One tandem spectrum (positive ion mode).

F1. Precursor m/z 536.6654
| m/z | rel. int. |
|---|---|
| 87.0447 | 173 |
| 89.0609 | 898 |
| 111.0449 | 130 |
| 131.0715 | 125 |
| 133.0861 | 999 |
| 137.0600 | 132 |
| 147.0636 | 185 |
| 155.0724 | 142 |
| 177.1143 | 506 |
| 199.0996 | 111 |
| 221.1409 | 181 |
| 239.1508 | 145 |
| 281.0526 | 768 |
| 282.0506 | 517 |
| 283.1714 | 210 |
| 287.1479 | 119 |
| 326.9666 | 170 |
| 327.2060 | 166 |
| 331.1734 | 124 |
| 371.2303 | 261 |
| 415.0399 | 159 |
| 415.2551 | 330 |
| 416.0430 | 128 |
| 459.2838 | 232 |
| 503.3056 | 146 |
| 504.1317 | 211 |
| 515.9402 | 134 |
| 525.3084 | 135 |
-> Small ions: 89.0609 C4H9O2+, 87.0447 C4H7O2+. It comes off at 190 s.

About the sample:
Source: Homo sapiens
Acquired on: Q-Tof Premier
Study design: Serum metabolomics of human samples analysed by LC-MS on a Q-Tof Premier.
Sample: method: Q-Tof Premier; material: serum
Dataset: serum metabolomics
Accession: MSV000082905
